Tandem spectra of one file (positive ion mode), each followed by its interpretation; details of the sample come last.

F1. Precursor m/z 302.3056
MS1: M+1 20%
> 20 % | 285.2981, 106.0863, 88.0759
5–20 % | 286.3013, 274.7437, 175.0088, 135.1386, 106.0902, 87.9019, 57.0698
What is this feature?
Best ion formula, uncertain: C18H40NO2+. Much of the strong signal is not assigned to this ion. RT = 8.1 min Collision energy 35.

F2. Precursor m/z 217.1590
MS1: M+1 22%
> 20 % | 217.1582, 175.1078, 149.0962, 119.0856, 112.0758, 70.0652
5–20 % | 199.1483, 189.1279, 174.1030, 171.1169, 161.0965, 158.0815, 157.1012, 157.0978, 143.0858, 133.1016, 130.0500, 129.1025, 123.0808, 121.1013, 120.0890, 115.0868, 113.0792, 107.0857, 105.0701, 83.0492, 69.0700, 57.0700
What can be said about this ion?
Losses from the precursor: C5H8 to 149.0962. By mass alone: 174.1030 C10H12N3+, 171.1169 C13H15+, 157.1012 C12H13+, 149.0962 C10H13O+, 143.0858 C11H11+, 133.1016 C10H13+, 123.0808 C8H11O+, 121.1013 C9H13+, 119.0856 C9H11+, 107.0857 C8H11+, 105.0701 C8H9+, 83.0492 C5H7O+, 69.0700 C5H9+, 57.0700 C4H9+. No formula scored well. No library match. RT = 8.1 min Collision energy 35.

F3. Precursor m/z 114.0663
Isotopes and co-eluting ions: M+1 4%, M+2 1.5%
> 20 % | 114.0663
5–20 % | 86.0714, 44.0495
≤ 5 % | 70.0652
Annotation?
Ion C4H8N3O+, likely [M+H]+ of C4H7N3O; structure open. RT = 8.1 min Collision energy 35.
Peak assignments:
m/z 114.0663 precursor
m/z 86.0714 C3H8N3+ (CO lost)
m/z 44.0495 C2H6N+ (C2H2N2O lost)
Chance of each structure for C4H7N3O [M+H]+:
Creatinine, CN1CC(=O)NC1=N: 0.33
other: 0.67

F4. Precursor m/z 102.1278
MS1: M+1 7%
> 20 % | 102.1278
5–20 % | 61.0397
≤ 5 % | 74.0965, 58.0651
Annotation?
The ion is C6H16N+. RT = 8.1 min Collision energy 35.

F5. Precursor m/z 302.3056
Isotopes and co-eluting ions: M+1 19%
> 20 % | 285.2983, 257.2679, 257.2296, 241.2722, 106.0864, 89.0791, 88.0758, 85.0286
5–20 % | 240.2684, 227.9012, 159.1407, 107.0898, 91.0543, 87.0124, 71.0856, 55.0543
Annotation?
The ion is C18H40NO2+. Much of the strong signal is not assigned to this ion. RT = 8.1 min Collision energy 35.

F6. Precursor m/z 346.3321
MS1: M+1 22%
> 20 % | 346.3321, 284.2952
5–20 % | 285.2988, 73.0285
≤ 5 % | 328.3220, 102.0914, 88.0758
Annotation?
[M+H]+ of C20H43NO3; probably 2-[2-(2-hydroxyethoxy)ethyl-tetradecylamino]ethanol, CCCCCCCCCCCCCCN(CCO)CCOCCO or a near isomer. RT = 8.1 min Collision energy 35.
Peak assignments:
m/z 346.3321 precursor
m/z 328.3220 C20H42NO2+ (H2O lost)
m/z 284.2952 C18H38NO+ (C2H6O2 lost)
m/z 88.0758 C4H10NO+
m/z 73.0285 C3H5O2+
Chance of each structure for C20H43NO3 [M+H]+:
2-[2-(2-hydroxyethoxy)ethyl-tetradecylamino]ethanol, CCCCCCCCCCCCCCN(CCO)CCOCCO: 0.72
other: 0.28

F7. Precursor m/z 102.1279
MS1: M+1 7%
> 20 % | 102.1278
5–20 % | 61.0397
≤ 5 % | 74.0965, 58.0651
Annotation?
The ion is C6H16N+. RT = 8.1 min Collision energy 35.

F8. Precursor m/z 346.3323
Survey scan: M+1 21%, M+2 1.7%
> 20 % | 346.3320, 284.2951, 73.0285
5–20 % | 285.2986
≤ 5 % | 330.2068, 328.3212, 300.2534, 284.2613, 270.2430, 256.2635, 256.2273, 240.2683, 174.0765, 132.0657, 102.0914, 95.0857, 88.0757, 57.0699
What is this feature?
[M+H]+ of C20H43NO3; a weak lead is 2-[2-(2-hydroxyethoxy)ethyl-tetradecylamino]ethanol, CCCCCCCCCCCCCCN(CCO)CCOCCO or something close to it. RT = 8.1 min Collision energy 35.
Peak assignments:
m/z 346.3320 precursor
m/z 328.3212 C20H42NO2+ (H2O lost)
m/z 284.2951 C18H38NO+ (C2H6O2 lost)
m/z 102.0914 C5H12NO+
m/z 88.0757 C4H10NO+
m/z 73.0285 C3H5O2+
m/z 57.0699 C4H9+
Chance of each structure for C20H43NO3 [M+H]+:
2-[2-(2-hydroxyethoxy)ethyl-tetradecylamino]ethanol, CCCCCCCCCCCCCCN(CCO)CCOCCO: 0.70
other: 0.30

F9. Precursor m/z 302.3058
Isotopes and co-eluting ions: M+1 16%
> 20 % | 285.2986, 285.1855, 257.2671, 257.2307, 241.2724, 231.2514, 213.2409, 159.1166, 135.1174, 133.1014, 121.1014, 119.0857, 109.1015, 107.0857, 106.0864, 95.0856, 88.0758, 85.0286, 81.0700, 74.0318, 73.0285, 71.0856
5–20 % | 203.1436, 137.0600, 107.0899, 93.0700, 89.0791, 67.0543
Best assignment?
Best ion formula, uncertain: C18H40NO2+. RT = 8.1 min Collision energy 35.

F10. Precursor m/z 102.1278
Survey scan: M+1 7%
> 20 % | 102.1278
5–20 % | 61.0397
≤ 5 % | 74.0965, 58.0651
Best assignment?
The ion is C6H16N+. RT = 8.1 min Collision energy 35.

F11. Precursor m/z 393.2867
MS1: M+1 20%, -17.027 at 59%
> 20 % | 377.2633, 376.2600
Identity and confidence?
Best ion formula, uncertain: C21H37N4O3+. RT = 8.1 min Collision energy 35.
Peak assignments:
m/z 376.2600 C21H34N3O3+ (NH3 lost)
Chance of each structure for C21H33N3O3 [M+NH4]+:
CC(C)(C)C(=O)Nc1cc(NC(=O)C(C)(C)C)cc(NC(=O)C(C)(C)C)c1: 0.21
other: 0.79

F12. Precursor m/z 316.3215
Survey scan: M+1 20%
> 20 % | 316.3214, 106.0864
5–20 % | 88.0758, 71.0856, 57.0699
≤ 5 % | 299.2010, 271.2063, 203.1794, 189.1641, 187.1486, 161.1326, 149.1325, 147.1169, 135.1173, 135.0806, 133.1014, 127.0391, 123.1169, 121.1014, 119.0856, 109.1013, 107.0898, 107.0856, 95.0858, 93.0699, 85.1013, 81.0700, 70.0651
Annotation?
Best ion formula, uncertain: C19H42NO2+. RT = 8.1 min Collision energy 35.
Peak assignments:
m/z 316.3214 precursor
m/z 149.1325 C11H17+ (C8H25NO2 lost)
m/z 135.1173 C10H15+ (C9H27NO2 lost)
m/z 123.1169 C9H15+ (C10H27NO2 lost)
m/z 121.1014 C9H13+ (C10H29NO2 lost)
m/z 109.1013 C8H13+
m/z 107.0856 C8H11+
m/z 106.0864 C4H12NO2+
m/z 95.0858 C7H11+
m/z 93.0699 C7H9+
m/z 88.0758 C4H10NO+
m/z 85.1013 C6H13+
m/z 81.0700 C6H9+
m/z 71.0856 C5H11+
m/z 70.0651 C4H8N+
m/z 57.0699 C4H9+
Chance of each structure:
FA 19:0, CCCCCCCCCCCCCCCCCCC(=O)O as [M+NH4]+: 0.26
Methyl stearate, CCCCCCCCCCCCCCCCCC(=O)OC as [M+NH4]+: 0.12
2-[2-hydroxyethyl(pentadecyl)amino]ethanol, CCCCCCCCCCCCCCCN(CCO)CCO as [M+H]+: 0.04
other: 0.58

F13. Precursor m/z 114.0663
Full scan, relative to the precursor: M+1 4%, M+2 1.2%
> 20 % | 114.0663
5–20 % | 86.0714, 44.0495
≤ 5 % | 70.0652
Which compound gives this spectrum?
Ion C4H8N3O+, likely [M+H]+ of C4H7N3O; structure open. RT = 8.1 min Collision energy 35.
Peak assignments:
m/z 114.0663 precursor
m/z 86.0714 C3H8N3+ (CO lost)
m/z 44.0495 C2H6N+ (C2H2N2O lost)
Chance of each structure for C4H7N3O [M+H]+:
Creatinine, CN1CC(=O)NC1=N: 0.36
other: 0.64

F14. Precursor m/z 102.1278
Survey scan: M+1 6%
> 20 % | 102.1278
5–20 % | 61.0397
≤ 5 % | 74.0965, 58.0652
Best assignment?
The ion is C6H16N+. RT = 8.1 min Collision energy 35.

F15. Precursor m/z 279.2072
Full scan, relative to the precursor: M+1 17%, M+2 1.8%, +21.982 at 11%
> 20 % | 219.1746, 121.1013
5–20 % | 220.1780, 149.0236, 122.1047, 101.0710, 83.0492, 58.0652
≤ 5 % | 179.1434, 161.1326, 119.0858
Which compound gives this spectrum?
Best ion formula, uncertain: C16H27N2O2+. RT = 8.1 min Collision energy 35.
Peak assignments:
m/z 219.1746 C15H23O+ (CH4N2O lost)
m/z 179.1434 C12H19O+ (C4H8N2O lost)
m/z 121.1013 C9H13+ (C7H14N2O2 lost)
m/z 101.0710 C4H9N2O+ (C12H18O lost)
m/z 83.0492 C5H7O+ (C11H20N2O lost)
m/z 58.0652 C3H8N+

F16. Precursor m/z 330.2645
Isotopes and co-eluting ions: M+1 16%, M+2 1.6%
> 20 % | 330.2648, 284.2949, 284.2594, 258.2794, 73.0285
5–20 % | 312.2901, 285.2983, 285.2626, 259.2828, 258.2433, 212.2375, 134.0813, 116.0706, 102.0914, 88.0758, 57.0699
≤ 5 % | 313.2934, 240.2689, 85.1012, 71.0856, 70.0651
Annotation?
Best ion formula, uncertain: C18H36NO4+. RT = 8.1 min Collision energy 35.
Peak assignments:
m/z 330.2648 precursor
m/z 284.2594 C17H34NO2+ (CH2O2 lost)
m/z 258.2794 C16H36NO+ (C2O3 lost)
m/z 258.2433 C15H32NO2+ (C3H4O2 lost)
m/z 240.2689 C16H34N+ (C2H2O4 lost)
m/z 212.2375 C14H30N+ (C4H6O4 lost)
m/z 134.0813 C5H12NO3+ (C13H24O lost)
m/z 116.0706 C5H10NO2+
m/z 102.0914 C5H12NO+
m/z 88.0758 C4H10NO+
m/z 73.0285 C3H5O2+
m/z 71.0856 C5H11+
m/z 70.0651 C4H8N+
m/z 57.0699 C4H9+

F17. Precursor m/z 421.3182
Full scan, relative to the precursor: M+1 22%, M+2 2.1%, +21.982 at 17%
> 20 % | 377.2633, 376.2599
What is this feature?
Losses from the precursor: C2H7N to 376.2599. Ranked ion formulas (unconfirmed): C23H41N4O3+, score 0.65. If right, neutral C23H40N4O3, [M+H]+. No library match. RT = 8.1 min Collision energy 35.

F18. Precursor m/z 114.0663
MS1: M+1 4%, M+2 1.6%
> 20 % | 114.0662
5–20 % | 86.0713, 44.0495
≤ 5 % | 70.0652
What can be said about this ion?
Ion C4H8N3O+, likely [M+H]+ of C4H7N3O; structure open. RT = 8.2 min Collision energy 35.
Peak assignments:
m/z 114.0662 precursor
m/z 86.0713 C3H8N3+ (CO lost)
m/z 44.0495 C2H6N+ (C2H2N2O lost)
Chance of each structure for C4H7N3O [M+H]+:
Creatinine, CN1CC(=O)NC1=N: 0.30
other: 0.70

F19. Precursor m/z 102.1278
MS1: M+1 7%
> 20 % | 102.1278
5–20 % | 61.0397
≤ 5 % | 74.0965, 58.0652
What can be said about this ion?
The ion is C6H16N+. RT = 8.2 min Collision energy 35.

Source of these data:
Mass spectrometer: Thermo Orbitrap Exploris 480
Run details: run type: pooled QC; chromatography: Reversed phase; ACQUITY UPLC HSS C18 (100 x 2.1mm,1.8um); material: Urine; sample source: Solvent Mixture
Project: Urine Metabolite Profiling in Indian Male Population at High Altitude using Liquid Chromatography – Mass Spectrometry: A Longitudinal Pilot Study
